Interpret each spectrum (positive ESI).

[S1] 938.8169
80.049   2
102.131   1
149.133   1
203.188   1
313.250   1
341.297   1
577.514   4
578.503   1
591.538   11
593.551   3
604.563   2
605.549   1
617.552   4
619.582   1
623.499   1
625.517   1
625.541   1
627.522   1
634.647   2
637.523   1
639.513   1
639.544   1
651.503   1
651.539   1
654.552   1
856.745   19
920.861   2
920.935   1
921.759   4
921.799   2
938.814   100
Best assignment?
Ion formula C60H108NO6+; adduct and structure open. RT = 634 s

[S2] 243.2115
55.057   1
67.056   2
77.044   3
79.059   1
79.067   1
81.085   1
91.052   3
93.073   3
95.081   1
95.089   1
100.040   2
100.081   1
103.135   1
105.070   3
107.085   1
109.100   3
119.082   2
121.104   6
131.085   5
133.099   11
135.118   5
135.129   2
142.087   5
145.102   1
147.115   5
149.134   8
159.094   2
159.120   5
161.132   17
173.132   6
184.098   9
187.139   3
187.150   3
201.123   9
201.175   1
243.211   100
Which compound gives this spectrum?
Ion formula probably C18H27+. RT = 634 s

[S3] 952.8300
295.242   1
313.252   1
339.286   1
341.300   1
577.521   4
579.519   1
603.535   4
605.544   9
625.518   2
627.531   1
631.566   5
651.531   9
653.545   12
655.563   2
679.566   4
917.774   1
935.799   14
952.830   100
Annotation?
Ion formula C61H110NO6+; adduct and structure open. RT = 637 s

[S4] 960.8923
88.113   6
102.093   1
102.128   19
577.520   1 C37H69O4+
673.514   1
925.781   3
943.794   1
960.888   100 C61H118NO6+ (precursor)
Best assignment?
Ion formula probably C61H118NO6+. RT = 639 s

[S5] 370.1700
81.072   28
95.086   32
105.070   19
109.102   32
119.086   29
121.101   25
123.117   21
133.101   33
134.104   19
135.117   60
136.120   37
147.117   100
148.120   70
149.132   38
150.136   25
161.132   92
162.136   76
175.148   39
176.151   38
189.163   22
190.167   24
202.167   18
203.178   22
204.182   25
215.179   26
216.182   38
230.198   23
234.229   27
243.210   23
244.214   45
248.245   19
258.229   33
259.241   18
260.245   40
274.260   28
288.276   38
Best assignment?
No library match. No confident formula. Low-mass fragments fit 161.132 C12H17+, 149.132 C11H17+, 147.117 C11H15+, 135.117 C10H15+, 133.101 C10H13+, 123.117 C9H15+, 121.101 C9H13+, 119.086 C9H11+, 109.102 C8H13+, 105.070 C8H9+, 95.086 C7H11+. RT = 640 s

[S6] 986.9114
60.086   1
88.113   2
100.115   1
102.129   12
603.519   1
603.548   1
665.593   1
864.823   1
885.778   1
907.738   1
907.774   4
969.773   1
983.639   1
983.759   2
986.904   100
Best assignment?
Ion formula probably C63H120NO6+. RT = 642 s

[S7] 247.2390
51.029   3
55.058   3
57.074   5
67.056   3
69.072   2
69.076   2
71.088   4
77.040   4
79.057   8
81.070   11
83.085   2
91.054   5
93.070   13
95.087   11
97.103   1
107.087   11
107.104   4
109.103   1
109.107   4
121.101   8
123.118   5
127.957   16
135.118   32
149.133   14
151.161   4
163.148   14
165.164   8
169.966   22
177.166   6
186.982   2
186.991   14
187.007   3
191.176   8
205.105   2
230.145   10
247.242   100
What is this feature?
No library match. No confident formula. Mass differences fit C4H8 to 191.176. RT = 642 s

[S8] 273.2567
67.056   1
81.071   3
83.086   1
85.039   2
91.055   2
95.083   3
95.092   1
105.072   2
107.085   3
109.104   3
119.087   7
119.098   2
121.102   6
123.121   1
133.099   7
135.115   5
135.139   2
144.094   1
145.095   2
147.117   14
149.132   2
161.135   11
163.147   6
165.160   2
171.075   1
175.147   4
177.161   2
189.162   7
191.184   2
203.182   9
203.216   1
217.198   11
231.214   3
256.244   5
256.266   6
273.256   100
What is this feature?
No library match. No confident formula. Low-mass fragments fit 149.132 C11H17+, 147.117 C11H15+, 83.086 C6H11+. RT = 643 s

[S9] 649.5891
81.071   1
149.132   1 C11H17+
161.131   1
189.164   1
203.181   1
243.211   1 C18H27+
259.241   1
273.258   1 C20H33+
287.275   1 C21H35+
301.289   1 C22H37+
313.284   1
327.313   1
333.276   1
347.293   2 C23H39O2+
355.335   1 C26H43+
361.309   11 C24H41O2+
369.352   15 C27H45+
373.310   6 C25H41O2+
387.325   2 C26H43O2+
401.339   1 C27H45O2+
415.355   1
429.370   1
441.370   1 C30H49O2+
455.392   1
497.443   1
537.468   1 C37H61O2+ (loss of C8H16)
649.590   100 C45H77O2+ (precursor)
Identity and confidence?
A weak lead: CE 18:2, C45H76O2, [M+H]+. RT = 643 s

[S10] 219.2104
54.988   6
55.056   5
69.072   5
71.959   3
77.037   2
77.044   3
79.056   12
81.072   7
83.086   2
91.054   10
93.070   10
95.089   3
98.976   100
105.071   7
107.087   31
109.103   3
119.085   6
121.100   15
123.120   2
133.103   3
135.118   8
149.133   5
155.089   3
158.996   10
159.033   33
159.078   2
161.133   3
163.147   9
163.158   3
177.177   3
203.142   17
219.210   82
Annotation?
Ion formula probably C16H27+. The call may need more than this one scan. RT = 645 s

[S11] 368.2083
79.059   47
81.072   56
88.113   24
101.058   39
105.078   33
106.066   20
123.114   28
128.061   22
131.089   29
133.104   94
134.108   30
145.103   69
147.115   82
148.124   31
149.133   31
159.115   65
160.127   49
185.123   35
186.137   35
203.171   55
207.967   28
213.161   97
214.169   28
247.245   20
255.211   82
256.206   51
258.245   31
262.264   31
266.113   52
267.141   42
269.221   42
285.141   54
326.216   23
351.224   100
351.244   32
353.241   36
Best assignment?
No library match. No confident formula. Low-mass fragments fit 149.133 C11H17+, 106.066 C7H8N+. RT = 645 s

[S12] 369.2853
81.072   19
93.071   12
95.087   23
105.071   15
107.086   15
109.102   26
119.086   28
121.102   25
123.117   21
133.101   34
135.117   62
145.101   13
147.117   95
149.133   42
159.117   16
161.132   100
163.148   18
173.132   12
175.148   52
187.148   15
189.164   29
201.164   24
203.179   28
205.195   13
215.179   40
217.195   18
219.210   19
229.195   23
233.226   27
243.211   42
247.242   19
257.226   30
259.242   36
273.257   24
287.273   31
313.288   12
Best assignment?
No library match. Candidate ion formulas, none certain: C19H37N4O3+ (score 0.10, explains 82%). Low-mass fragments fit 173.132 C13H17+, 163.148 C12H19+, 161.132 C12H17+, 159.117 C12H15+, 149.133 C11H17+, 147.117 C11H15+, 145.101 C11H13+, 135.117 C10H15+, 133.101 C10H13+, 123.117 C9H15+, 121.102 C9H13+, 119.086 C9H11+, 109.102 C8H13+, 107.086 C8H11+, 105.071 C8H9+. RT = 645 s

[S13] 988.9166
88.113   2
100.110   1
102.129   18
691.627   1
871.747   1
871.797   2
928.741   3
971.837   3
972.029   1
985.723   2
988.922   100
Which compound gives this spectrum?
Ion formula probably C63H120NO6+. The selected precursor is its M+2 isotope peak. RT = 652 s

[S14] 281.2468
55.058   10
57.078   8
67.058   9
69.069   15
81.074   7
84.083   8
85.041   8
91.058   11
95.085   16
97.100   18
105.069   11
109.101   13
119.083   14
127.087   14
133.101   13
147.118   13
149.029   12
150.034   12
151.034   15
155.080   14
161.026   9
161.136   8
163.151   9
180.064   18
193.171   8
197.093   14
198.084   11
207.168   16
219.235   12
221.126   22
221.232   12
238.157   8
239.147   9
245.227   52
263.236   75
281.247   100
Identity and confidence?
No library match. No confident formula. Mass differences fit H2O to 263.236, 2 H2O to 245.227. Low-mass fragments fit 109.101 C8H13+, 97.100 C7H13+, 69.069 C5H9+. RT = 652 s

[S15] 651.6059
81.072   2
95.090   1
135.115   1
147.114   1
149.131   1
161.131   1
175.149   1
189.162   1
193.192   1
201.163   1
203.178   1
215.177   1
219.208   1
229.192   1
233.224   1
237.184   1
243.208   2
247.238   1
257.226   1
259.238   1
261.256   1
273.256   1
287.272   2 C21H35+
301.283   1
349.310   2 C23H41O2+
363.325   26 C24H43O2+
369.353   24 C27H45+
375.327   5 C25H43O2+
389.343   1 C26H45O2+
443.373   1
457.399   1
651.603   100 C45H79O2+ (precursor)
Which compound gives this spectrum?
A weak lead: CE 18:1, C45H78O2, [M+H]+. RT = 655 s

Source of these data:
Sample origin: Homo sapiens
Material: plasma
Title: Metabolomics Workbench ST000708 - GNPS - Metabolic effects of weight reduction of very low energy diet vs dietary counseling
